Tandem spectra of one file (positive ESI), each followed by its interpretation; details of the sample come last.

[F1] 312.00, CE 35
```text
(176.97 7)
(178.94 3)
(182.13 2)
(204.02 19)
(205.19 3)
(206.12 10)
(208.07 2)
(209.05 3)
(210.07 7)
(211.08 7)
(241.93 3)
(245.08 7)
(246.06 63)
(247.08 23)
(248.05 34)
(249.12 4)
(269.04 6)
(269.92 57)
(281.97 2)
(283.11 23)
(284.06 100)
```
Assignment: Likely inorganic or metal-containing ion. This scan alone may not settle the call. Estimated probability 0.78. Elutes at 3374 s.

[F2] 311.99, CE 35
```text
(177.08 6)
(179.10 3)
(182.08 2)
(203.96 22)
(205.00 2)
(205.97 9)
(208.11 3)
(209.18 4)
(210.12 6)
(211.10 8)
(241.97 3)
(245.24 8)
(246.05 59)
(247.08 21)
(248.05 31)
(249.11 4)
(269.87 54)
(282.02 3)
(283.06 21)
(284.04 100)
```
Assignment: Likely inorganic or metal-containing ion. This scan alone may not settle the call. Estimated probability 0.78. Elutes at 3372 s.

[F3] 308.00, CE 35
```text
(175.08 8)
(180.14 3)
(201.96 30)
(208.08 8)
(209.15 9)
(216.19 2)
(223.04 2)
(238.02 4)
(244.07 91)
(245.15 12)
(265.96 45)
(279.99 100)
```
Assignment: Likely inorganic or metal-containing ion. This scan alone may not settle the call. Estimated probability 0.78. Elutes at 3373 s.

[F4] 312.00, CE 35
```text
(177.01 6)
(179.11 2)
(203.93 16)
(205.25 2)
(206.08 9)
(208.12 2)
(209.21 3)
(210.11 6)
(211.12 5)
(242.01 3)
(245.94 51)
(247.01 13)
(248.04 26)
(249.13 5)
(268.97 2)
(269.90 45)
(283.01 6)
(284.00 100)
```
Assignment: Likely inorganic or metal-containing ion. This scan alone may not settle the call. Estimated probability 0.78. Elutes at 3375 s.

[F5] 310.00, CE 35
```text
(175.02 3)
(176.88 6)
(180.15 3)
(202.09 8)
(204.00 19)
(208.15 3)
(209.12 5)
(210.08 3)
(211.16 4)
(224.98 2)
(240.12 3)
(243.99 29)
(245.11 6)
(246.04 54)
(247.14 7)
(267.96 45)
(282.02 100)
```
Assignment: Likely inorganic or metal-containing ion. This scan alone may not settle the call. Estimated probability 0.78. Elutes at 3375 s.

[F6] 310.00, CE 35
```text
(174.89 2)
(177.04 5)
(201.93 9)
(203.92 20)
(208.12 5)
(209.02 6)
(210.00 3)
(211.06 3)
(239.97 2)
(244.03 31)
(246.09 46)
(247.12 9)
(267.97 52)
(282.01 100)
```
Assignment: Likely inorganic or metal-containing ion. This scan alone may not settle the call. Estimated probability 0.78. Elutes at 3372 s.

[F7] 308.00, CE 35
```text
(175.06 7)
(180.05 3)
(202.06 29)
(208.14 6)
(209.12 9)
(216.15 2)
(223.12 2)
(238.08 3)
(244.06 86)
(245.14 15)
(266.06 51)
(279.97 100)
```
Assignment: Likely inorganic or metal-containing ion. This scan alone may not settle the call. Estimated probability 0.78. Elutes at 3374 s.

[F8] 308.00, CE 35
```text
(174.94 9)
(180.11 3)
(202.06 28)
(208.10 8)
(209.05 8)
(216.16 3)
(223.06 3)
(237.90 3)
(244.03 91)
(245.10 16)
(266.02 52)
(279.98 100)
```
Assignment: Likely inorganic or metal-containing ion. This scan alone may not settle the call. Estimated probability 0.78. Elutes at 3376 s.

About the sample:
Mass spectrometer: LTQ-FT (Thermo Fisher Scientific)
This injection: blank injection
Study: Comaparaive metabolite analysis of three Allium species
